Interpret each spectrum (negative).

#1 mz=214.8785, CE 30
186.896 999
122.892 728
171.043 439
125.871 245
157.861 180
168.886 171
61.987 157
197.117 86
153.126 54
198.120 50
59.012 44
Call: Likely inorganic or metal-containing ion. Estimated probability 0.80. The spectrum may be mixed. Elutes at 9.6 min.

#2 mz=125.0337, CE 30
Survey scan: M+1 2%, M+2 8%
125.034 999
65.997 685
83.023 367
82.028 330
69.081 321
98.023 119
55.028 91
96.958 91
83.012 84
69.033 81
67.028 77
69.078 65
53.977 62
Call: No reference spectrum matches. No confident formula. Losses from the precursor: HCN to 98.023, C2H2O to 83.023, HNCO to 82.028. Elutes at 9.8 min.

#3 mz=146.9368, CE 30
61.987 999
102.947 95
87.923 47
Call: Likely inorganic or metal-containing ion. Estimated probability 0.80. The spectrum may be mixed. Elutes at 9.7 min.

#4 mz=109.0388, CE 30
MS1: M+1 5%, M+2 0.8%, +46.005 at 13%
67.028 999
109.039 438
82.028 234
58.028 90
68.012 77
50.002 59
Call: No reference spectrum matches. No confident formula. Losses from the precursor: HCN to 82.028, C2H2O to 67.028. Elutes at 9.5 min.

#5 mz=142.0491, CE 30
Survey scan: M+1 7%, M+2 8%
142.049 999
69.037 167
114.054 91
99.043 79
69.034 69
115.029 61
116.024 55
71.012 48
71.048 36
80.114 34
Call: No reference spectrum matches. No confident formula. Losses from the precursor: CO to 114.054, HNCO to 99.043. Elutes at 9.9 min.

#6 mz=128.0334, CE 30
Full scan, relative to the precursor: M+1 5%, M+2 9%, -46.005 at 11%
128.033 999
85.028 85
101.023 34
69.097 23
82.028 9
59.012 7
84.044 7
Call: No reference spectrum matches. No confident formula. Losses from the precursor: HCN to 101.023, HNCO to 85.028, CH2O2 to 82.028. Elutes at 9.6 min.

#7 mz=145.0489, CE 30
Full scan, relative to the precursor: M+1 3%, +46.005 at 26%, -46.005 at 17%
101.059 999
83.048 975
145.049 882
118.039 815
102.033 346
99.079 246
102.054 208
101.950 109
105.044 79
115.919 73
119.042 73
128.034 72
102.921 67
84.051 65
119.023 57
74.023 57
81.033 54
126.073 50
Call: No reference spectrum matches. No confident formula. Losses from the precursor: HCN to 118.039, CO2 to 101.059. Elutes at 9.6 min.

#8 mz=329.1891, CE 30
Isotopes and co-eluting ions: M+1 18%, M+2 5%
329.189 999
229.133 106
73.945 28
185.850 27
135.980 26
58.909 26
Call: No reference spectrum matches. Ranked ion formulas (unconfirmed): C16H29N2O3S- (33% of fragment height). Elutes at 9.5 min.

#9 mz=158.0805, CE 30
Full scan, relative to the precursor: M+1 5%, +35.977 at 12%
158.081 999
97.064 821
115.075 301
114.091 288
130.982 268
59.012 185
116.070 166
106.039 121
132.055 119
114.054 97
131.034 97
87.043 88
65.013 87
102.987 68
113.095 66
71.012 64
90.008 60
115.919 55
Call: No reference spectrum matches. No confident formula. Losses from the precursor: C2H2O to 116.070, HNCO to 115.075, CO2 to 114.091. Elutes at 9.7 min.

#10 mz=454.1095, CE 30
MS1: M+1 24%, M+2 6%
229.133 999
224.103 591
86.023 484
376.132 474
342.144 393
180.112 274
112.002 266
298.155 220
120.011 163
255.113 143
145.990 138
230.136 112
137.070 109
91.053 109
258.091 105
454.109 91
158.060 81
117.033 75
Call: Tentative composition C19H24N3O6S2-. Estimated probability 0.59. Elutes at 9.7 min.
Fragment ions: 137.070 C7H9N2O- | 158.060 C10H8NO- | 180.112 C9H14N3O- | 224.103 C10H14N3O3- | 229.133 C14H17N2O- | 255.113 C15H15N2O2- | 298.155 C17H20N3O2- | 342.144 C18H20N3O4- | 376.132 C18H22N3O4S- (CH2O2S lost) | 454.109 precursor

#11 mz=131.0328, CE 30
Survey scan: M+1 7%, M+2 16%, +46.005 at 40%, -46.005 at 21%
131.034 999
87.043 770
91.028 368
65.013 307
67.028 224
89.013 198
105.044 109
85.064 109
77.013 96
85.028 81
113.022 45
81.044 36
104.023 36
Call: The ion is C5H7O4-. Elutes at 9.8 min.

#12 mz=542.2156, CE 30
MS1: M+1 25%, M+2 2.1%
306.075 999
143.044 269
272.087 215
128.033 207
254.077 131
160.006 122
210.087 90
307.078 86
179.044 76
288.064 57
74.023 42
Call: Tentative composition C24H36N3O9S-. Class: Carboxylic acids and derivatives. Estimated probability 0.72. Elutes at 9.6 min.
Fragment ions: 160.006 C5H6NO3S- | 179.044 C8H7N2O3- | 210.087 C9H12N3O3- | 254.077 C10H12N3O5- | 272.087 C10H14N3O6- | 306.075 C10H16N3O6S-

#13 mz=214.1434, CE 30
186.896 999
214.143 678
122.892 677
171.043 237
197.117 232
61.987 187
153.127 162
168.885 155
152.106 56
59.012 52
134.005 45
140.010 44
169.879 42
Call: Tentative composition C11H20NO3-. Much of the strong signal is not assigned to this ion. The spectrum may be mixed. Elutes at 9.7 min.

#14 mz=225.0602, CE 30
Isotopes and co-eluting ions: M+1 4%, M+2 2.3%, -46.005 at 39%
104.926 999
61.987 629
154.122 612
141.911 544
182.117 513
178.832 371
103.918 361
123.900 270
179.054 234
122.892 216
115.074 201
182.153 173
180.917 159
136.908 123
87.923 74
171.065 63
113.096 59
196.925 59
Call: Likely inorganic or metal-containing ion. A better scan would help confirm this. Estimated probability 0.78. Elutes at 9.9 min.

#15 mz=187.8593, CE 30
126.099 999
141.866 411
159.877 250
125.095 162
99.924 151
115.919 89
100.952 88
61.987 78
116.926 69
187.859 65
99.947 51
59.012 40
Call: Likely inorganic or metal-containing ion. Estimated probability 0.80. The spectrum may be mixed. Elutes at 9.5 min.

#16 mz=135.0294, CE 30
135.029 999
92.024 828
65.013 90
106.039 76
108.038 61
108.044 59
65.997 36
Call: The ion is C4H7O5-. May be an in-source fragment. The spectrum may be mixed. Elutes at 9.7 min.

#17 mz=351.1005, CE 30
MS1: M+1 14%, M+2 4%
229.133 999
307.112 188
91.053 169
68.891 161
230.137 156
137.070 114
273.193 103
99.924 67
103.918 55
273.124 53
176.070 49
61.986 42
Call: Tentatively Benzylpenicilloic acid, CC1(C)SC(C(NC(=O)Cc2ccccc2)C(=O)O)NC1C(=O)O (C16H20N2O5S, [M-H]-). Class: Carboxylic acids and derivatives. Estimated probability 0.69. Elutes at 9.5 min.
Candidates for C16H20N2O5S [M-H]-, with the chance of each: Benzylpenicilloic acid, CC1(C)SC(C(NC(=O)Cc2ccccc2)C(=O)O)NC1C(=O)O 69% | CC1(C)C(C(=O)O)N2C(=O)C(NC(=O)Cc3ccccc3)C2[SH]1O 8% | other 23%
Fragment ions: 176.070 C10H10NO2- | 229.133 C14H17N2O-

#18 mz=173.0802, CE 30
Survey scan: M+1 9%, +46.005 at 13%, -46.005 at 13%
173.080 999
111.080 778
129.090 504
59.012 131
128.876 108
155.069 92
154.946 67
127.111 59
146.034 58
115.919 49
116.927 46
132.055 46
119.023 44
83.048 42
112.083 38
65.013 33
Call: The ion is C8H13O4-. Elutes at 9.5 min.

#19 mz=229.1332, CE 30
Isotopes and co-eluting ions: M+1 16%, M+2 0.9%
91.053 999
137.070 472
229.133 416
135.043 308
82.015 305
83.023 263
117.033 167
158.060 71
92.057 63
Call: The ion is C14H17N2O-. A better scan would help confirm this. Much of the strong signal is not assigned to this ion. Elutes at 9.5 min.

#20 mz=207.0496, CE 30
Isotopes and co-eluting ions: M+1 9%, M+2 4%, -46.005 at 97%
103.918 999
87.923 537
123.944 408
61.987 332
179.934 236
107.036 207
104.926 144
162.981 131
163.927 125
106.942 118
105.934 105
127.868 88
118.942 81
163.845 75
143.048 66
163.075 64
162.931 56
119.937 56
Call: Likely inorganic or metal-containing ion. Estimated probability 0.80. Elutes at 9.8 min.

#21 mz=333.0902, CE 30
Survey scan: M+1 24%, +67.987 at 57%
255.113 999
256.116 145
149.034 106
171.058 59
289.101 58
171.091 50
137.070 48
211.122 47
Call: Ion C16H17N2O4S-, likely [M-H]- of C16H18N2O4S; structure open. A better scan would help confirm this. Estimated probability 0.92. Elutes at 9.6 min.
Candidates for C16H18N2O4S [M-H]-, with the chance of each: benzylpenicillenic acid, CC(C)(S)C(NC=C1N=C(Cc2ccccc2)OC1=O)C(=O)O 32% | Penicillin G, CC1(C)SC2C(NC(=O)Cc3ccccc3)C(=O)N2C1C(=O)O 17% | benzylpenillic acid, CC1(C)SC2C(C(=O)O)N=C(Cc3ccccc3)N2C1C(=O)O 6% | CC1(C)SC(C2N=C(Cc3ccccc3)OC2=O)NC1C(=O)O 4% | other 41%
Fragment ions: 149.034 C7H5N2O2- | 171.058 C7H11N2OS- | 211.122 C14H15N2- | 255.113 C15H15N2O2- (CH2O2S lost)

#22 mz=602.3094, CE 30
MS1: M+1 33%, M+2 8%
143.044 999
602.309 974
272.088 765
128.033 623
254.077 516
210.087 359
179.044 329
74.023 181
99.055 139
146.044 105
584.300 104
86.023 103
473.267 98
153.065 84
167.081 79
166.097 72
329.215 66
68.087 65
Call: Ion C28H48N3O9S-, likely [M-H]- of C28H49N3O9S; structure open. Elutes at 9.9 min.

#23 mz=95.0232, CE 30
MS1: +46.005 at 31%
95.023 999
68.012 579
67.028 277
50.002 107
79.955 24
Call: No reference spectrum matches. No confident formula. Losses from the precursor: HCN to 68.012, CO to 67.028, CH3NO to 50.002. Elutes at 9.8 min.

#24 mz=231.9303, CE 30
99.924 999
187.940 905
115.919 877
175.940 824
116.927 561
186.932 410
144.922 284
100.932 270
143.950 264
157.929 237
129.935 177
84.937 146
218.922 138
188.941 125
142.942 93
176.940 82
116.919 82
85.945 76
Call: Likely inorganic or metal-containing ion. Estimated probability 0.80. Elutes at 9.6 min.

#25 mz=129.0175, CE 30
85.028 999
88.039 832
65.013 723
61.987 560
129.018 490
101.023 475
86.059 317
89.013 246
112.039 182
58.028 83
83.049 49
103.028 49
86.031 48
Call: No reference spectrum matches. No confident formula. Losses from the precursor: CO to 101.023, CO2 to 85.028. The spectrum may be mixed. Elutes at 9.7 min.

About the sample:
Organism or sample type: Homo sapiens
Preparation in this study: Cell extracts dried and redissolved in 50% acetonitrile; UPLC HSS T3 column, water/acetonitrile with 0.1% formic acid gradient; Q-Exactive Plus, positive and negative ESI separately, m/z 70-1050.
Sample metadata: material: colorectal cancer cells; time: 72 h pyruvate deprivation; method: negative mode, HSS T3 reversed phase; treatment: nicotinamide 10 mM for 6 h, then pyruvate deprivation; strain: RKO; genotype: SIRT3 knockdown (shSIRT3)
Dataset: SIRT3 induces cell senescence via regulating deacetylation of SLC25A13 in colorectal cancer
